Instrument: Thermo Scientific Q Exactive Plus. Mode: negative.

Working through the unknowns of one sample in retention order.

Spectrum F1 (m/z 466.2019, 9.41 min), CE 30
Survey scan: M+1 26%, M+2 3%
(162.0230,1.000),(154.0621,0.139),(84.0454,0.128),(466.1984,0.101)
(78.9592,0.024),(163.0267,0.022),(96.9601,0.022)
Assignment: Formula candidates: C22H32N3O6S- (score 0.85, explains 84%). The first would be C22H33N3O6S as [M-H]-. Assuming C22H32N3O6S-: fragments: 162.0230 C5H8NO3S-, 154.0621 C6H8N3O2-, 84.0454 C4H6NO-. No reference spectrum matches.

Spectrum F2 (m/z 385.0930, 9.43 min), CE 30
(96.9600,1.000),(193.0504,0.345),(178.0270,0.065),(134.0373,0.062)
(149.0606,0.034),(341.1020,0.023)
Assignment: Composition C20H17O8-; not identified further. A better scan would help confirm this. The spectrum may be mixed.

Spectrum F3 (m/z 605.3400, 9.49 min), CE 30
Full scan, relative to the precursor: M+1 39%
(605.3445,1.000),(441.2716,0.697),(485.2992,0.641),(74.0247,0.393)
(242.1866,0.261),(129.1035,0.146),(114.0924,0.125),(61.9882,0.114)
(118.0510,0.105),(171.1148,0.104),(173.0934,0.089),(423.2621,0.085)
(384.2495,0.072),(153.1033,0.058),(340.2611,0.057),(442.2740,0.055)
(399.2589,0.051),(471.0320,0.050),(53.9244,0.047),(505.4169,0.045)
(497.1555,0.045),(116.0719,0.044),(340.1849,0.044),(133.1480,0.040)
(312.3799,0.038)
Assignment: Formula candidates: C27H49N4O11- (score 0.19, explains 80%). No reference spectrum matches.

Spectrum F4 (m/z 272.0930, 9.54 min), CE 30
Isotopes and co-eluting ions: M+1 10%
(124.0403,1.000) C6H6NO2-,(94.0298,0.239) C5H4NO-,(272.0917,0.052) precursor
Assignment: Tentative composition C15H14NO4-.

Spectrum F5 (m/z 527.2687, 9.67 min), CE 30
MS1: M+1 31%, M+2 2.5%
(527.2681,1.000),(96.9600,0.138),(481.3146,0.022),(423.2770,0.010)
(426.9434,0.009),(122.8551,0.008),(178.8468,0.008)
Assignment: Formula candidates: C27H43O8S- (score 0.67, explains 53%). The first would be C27H44O8S as [M-H]-. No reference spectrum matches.

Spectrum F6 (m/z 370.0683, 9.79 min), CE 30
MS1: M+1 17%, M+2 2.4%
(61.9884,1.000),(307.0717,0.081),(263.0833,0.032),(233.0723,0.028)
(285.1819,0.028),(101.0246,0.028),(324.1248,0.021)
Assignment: Formula candidates: C17H12N3O7- (score 0.62, explains 74%); C15H14F2N3O4S- (score 0.36, explains 79%). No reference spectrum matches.

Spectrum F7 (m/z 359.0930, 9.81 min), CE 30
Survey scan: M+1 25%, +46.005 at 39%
(359.0924,1.000) precursor,(209.0607,0.194) C14H9O2-,(239.0713,0.136) C15H11O3-,(331.0977,0.121) C21H15O4- loss of CO
(329.0813,0.044) C21H13O4- loss of CH2O,(87.0087,0.034) C3H3O3-,(243.1239,0.024),(341.0822,0.015) C22H13O4- loss of H2O
(271.1532,0.011),(115.0399,0.011),(332.1024,0.009),(313.0834,0.009)
(287.1420,0.008),(209.1555,0.008),(225.1122,0.007),(220.0517,0.007)
(59.0142,0.007)
Assignment: Tentative composition C22H15O5-.

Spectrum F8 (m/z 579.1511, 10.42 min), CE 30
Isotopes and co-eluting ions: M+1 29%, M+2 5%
(195.0662,1.000) C10H11O4-,(209.0456,0.529) C10H9O5-,(163.0399,0.294) C9H7O3-,(387.1075,0.265) C20H19O8-
(343.1185,0.235) C19H19O6-,(311.0930,0.188) C18H15O5-,(150.0322,0.122) C8H6O3-•,(153.0551,0.082) C8H9O3-
(315.1251,0.074),(59.0138,0.072) C2H3O2-,(579.1507,0.062) precursor,(149.0244,0.056) C8H5O3-
(135.0454,0.056) C8H7O2-,(507.1661,0.053) C28H27O9- loss of C2O3,(136.0529,0.052),(148.0173,0.051)
(137.0608,0.048) C8H9O2-,(196.0696,0.048),(151.0762,0.035),(149.0606,0.035)
(134.0374,0.029),(355.0853,0.028),(123.0457,0.026),(344.1229,0.025)
(463.1758,0.025),(268.0765,0.021),(388.1132,0.021),(121.0298,0.021)
(381.0110,0.020)
Assignment: Tentative composition C30H27O12-.

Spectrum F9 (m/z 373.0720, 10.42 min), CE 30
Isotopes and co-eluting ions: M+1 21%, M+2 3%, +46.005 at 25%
(329.0820,1.000) C21H13O4- loss of CO2,(373.0720,0.733) precursor,(303.1024,0.130),(347.0920,0.124)
(330.0871,0.063),(209.0612,0.058) C14H9O2-
Assignment: Tentatively 4-[4-(4-carboxybenzoyl)benzoyl]benzoic acid, O=C(O)c1ccc(C(=O)c2ccc(C(=O)c3ccc(C(=O)O)cc3)cc2)cc1 (C22H14O6, [M-H]-).
Structure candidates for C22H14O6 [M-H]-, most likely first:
- 4-[4-(4-carboxybenzoyl)benzoyl]benzoic acid, O=C(O)c1ccc(C(=O)c2ccc(C(=O)c3ccc(C(=O)O)cc3)cc2)cc1 (0.60)
- something else (0.40)

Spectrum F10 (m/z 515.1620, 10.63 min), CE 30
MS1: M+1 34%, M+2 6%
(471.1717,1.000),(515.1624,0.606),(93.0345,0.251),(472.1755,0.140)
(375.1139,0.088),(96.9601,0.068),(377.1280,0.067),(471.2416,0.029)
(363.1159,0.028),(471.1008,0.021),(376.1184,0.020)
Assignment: Losses from the precursor: CO2 to 471.1717. No confident formula. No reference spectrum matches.

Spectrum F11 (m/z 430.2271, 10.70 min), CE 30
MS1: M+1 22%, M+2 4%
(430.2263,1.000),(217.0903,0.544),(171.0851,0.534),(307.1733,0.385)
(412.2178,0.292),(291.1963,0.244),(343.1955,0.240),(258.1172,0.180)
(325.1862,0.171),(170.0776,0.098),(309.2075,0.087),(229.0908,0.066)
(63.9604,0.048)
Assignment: Formula candidates: C21H36NO6S- (score 0.85, explains 79%). The first would be C21H37NO6S as [M-H]-. Assuming C21H36NO6S-: fragment formulas: 343.1955 C18H31O4S-, 309.2075 C18H29O4-, 307.1733 C18H27O2S-, 291.1963 C18H27O3-, 258.1172 C12H20NO3S-, 229.0908 C11H17O3S-, 217.0903 C10H17O3S-, 171.0851 C9H15OS-. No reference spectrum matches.

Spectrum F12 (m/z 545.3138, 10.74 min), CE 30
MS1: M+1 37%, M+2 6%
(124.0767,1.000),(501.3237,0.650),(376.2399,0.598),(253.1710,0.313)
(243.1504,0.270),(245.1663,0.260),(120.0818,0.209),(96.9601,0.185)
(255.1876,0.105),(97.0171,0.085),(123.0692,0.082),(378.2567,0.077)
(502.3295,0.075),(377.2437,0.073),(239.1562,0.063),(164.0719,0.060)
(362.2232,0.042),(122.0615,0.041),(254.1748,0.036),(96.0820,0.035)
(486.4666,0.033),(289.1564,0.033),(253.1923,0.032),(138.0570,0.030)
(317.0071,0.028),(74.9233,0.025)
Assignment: Losses from the precursor: CO2 to 501.3237. Formula candidates: C32H41N4O4- (score 0.13, explains 87%). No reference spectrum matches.

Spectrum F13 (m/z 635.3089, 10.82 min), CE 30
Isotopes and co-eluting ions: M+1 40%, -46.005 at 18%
(635.3094,1.000) precursor,(120.0820,0.254) C8H10N-,(333.1458,0.165) C17H21N2O5-,(124.0767,0.142) C7H10NO-
(289.1563,0.131) C16H21N2O3-,(257.1657,0.124) C16H21N2O-,(301.1562,0.064) C17H21N2O3-,(287.1403,0.055) C16H19N2O3-
(134.0974,0.053) C9H12N-,(229.1349,0.052) C14H17N2O-,(122.0615,0.047) C7H8NO-,(345.1466,0.043) C18H21N2O5-
(166.0872,0.041) C9H12NO2-,(299.1768,0.040) C18H23N2O2-,(255.1876,0.039),(245.1661,0.038) C15H21N2O-
(422.2466,0.038),(253.1718,0.036) C17H21N2-,(150.0561,0.034) C8H8NO2-,(164.0726,0.027)
(152.0712,0.026) C8H10NO2-,(243.1511,0.026),(94.0664,0.026) C6H8N-,(59.0141,0.025) C2H3O2-
(381.7601,0.024),(217.1348,0.021) C13H17N2O-,(136.0767,0.021) C8H10NO-,(78.8973,0.018)
(136.8691,0.018),(74.0096,0.016)
Assignment: Tentative composition C34H43N4O8-. Class: Tetrapyrroles and derivatives.

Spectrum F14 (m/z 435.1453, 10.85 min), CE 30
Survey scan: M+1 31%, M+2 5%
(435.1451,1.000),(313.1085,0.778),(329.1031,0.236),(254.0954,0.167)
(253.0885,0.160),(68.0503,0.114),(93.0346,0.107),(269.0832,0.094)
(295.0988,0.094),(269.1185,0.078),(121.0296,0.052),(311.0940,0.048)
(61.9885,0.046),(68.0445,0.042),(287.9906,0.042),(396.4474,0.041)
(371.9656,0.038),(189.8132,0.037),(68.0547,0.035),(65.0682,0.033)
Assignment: No confident formula. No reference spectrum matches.

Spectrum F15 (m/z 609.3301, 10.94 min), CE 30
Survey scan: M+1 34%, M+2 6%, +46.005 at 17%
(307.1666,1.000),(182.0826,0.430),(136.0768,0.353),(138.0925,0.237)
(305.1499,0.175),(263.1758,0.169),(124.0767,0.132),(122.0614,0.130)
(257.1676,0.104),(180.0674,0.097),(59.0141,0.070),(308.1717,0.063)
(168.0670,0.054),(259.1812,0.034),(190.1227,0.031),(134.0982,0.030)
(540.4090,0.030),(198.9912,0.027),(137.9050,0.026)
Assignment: No confident formula. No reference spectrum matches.

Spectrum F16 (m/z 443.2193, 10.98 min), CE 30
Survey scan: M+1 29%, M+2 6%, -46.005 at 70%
(291.1710,1.000) C16H23N2O3-,(68.0314,0.560),(397.2136,0.529) C23H29N2O4- loss of CH2O2,(124.0769,0.274) C7H10NO-
(259.1827,0.213),(134.0973,0.167) C9H12N-,(379.0588,0.100),(287.3171,0.081)
(86.0121,0.074)
Assignment: Tentative composition C24H31N2O6-.
